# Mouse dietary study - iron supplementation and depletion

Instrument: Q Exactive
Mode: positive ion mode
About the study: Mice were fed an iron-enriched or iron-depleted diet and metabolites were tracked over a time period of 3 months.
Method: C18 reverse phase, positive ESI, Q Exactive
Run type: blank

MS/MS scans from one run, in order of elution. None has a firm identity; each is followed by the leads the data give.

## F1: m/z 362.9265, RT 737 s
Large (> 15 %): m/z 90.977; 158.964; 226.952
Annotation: Likely inorganic or metal-containing ion.

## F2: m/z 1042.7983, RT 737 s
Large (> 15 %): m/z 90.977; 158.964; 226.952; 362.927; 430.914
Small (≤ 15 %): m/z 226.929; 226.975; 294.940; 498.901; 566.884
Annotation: Reads as salt cluster ion (C15H11O26F6Na14+).

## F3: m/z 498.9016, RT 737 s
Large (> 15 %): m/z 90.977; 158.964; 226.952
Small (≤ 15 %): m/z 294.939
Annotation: Reads as salt cluster ion (C7H3O10F6Na6+).

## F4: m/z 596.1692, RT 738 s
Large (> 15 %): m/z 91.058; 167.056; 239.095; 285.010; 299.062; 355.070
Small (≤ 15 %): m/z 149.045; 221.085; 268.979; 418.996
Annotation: Likely siloxane background ion.

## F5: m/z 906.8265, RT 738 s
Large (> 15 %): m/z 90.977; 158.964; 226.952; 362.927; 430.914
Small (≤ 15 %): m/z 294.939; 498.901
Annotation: Reads as salt cluster ion (C13H13O26Na14+). A better scan would help confirm this.

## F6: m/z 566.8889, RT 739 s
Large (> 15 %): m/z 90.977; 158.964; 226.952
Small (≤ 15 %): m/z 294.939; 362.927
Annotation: Likely inorganic or metal-containing ion.

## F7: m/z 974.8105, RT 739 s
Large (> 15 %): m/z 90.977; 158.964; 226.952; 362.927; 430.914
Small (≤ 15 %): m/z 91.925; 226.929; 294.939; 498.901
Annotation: Reads as salt cluster ion (C14H10O24F6Na13+).

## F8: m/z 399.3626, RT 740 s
Large (> 15 %): m/z 97.065 [C6H9O+]; 109.065 [C7H9O+]; 399.363 [precursor]
Small (≤ 15 %): m/z 81.071 [C6H9+]; 83.050 [C5H7O+]; 95.086 [C7H11+]; 109.102 [C8H13+]; 123.081 [C8H11O+]; 241.195 [C18H25+]; 381.352 [C28H45+]
Annotation: [M+H]+ of C28H46O; best candidate, uncertain: campest-4-en-3-one, CC(C)C(C)CCC(C)C1CCC2C3CCC4=CC(=O)CCC4(C)C3CCC12C. Likely class: Steroids and steroid derivatives.
Candidates for C28H46O [M+H]+, with the chance of each: campest-4-en-3-one, CC(C)C(C)CCC(C)C1CCC2C3CCC4=CC(=O)CCC4(C)C3CCC12C: 70% | CCC(C)CCCC(C)C1CCC2C3CCC4=CC(=O)CCC4(C)C3CCC12C: 3% | other: 27%

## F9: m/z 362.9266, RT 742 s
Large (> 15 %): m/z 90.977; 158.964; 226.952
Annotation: Likely inorganic or metal-containing ion.

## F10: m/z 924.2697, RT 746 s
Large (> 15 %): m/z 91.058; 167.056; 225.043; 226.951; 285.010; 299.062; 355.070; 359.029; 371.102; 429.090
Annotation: Likely siloxane background ion.

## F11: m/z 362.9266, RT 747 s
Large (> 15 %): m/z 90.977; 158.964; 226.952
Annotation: Reads as salt cluster ion (C5H5O10Na6+).

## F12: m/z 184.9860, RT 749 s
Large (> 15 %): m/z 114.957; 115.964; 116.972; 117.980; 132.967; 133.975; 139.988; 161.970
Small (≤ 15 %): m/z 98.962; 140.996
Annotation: Likely inorganic or metal-containing ion.

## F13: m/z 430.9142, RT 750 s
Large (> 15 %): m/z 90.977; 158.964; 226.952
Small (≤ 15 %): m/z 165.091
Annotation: Reads as salt cluster ion (C6H6O12Na7+).

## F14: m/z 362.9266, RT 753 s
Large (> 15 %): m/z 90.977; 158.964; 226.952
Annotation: Reads as salt cluster ion (C5H5O10Na6+).

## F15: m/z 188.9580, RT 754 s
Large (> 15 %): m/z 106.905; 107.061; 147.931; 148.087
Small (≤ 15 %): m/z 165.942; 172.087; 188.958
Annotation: Unassigned.

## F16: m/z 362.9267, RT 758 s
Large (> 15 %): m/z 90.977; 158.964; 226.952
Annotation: Likely inorganic or metal-containing ion.

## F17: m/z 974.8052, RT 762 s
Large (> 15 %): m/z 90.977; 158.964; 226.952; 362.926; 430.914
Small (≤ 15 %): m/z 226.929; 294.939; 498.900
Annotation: Reads as salt cluster ion (C14H10O24F6Na13+).

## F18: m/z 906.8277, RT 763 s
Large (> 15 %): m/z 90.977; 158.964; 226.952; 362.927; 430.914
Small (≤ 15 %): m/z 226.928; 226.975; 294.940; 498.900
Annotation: Reads as salt cluster ion (C13H13O26Na14+). A better scan would help confirm this.

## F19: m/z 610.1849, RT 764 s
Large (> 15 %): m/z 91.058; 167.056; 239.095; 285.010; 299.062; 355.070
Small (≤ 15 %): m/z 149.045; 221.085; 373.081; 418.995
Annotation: Likely siloxane background ion.

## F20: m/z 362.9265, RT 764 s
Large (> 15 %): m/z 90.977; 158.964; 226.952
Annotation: Likely inorganic or metal-containing ion.

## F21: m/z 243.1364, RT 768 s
Large (> 15 %): m/z 161.082 [C8H9N4+]; 179.093; 202.109 [C10H12N5+]; 220.120; 243.135 [precursor]
Small (≤ 15 %): m/z 120.056 [C6H6N3+]; 134.071; 175.098 [C9H11N4+]; 201.113; 216.125
Annotation: Tentative composition C12H15N6+. This ion alone may not settle the call.

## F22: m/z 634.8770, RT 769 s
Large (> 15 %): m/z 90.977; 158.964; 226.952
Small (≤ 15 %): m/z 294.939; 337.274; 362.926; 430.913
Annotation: Likely inorganic or metal-containing ion.

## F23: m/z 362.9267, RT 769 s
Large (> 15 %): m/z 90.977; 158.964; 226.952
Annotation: Reads as salt cluster ion (C5H5O10Na6+).

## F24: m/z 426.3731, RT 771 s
Large (> 15 %): m/z 159.117 [C12H15+]; 367.336 [C27H43+]; 384.363 [C27H46N+]; 426.373 [precursor]
Small (≤ 15 %): m/z 95.086 [C7H11+]; 145.102 [C11H13+]; 147.117 [C11H15+]; 161.133 [C12H17+]; 173.133 [C13H17+]; 255.211 [C19H27+]
Annotation: Tentative composition C29H48NO+. Likely class: Steroids and steroid derivatives.
Candidates, with the chance of each: CC(=O)NC1CCC2(C)C(=CC=C3C2CCC2(C)C3CCC2C(C)CCCC(C)C)C1 as [M+H]+: 7% | CC(=O)NC1CC2C3CCC(C(C)CCCC(C)C)C3(C)CCC2C2(C)CCC(O)CC12O as [M+H-2H2O]+: 4% | other: 89%

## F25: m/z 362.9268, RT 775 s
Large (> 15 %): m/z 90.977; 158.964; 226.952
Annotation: Reads as salt cluster ion (C5H5O10Na6+).

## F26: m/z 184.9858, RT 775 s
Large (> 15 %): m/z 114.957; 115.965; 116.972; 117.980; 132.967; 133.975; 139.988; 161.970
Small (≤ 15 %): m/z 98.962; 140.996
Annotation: Likely inorganic or metal-containing ion.

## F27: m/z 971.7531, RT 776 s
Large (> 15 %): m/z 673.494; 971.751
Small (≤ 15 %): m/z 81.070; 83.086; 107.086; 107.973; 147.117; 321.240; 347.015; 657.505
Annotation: Tentative composition C57H104NaO10+. This ion alone may not settle the call.

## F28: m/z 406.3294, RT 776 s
Large (> 15 %): m/z 360.324 [C22H43NNaO+]; 406.330 [precursor]
Small (≤ 15 %): m/z 134.900; 313.670; 329.020
Annotation: Tentative composition C23H45NNaO3+.
Candidates for C23H45NO3 [M+Na]+, with the chance of each: 11-(dodecanoylamino)undecanoic acid, CCCCCCCCCCCC(=O)NCCCCCCCCCCC(=O)O: 7% | Serinolamide A, CCCCCCCCCCCCCC=CCCC(=O)N(C)C(CO)COC: 5% | other: 88%

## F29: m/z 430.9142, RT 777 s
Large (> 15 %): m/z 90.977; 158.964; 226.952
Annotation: Reads as salt cluster ion (C6H6O12Na7+).

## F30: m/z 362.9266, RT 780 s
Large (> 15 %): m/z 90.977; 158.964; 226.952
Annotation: Reads as salt cluster ion (C5H5O10Na6+).
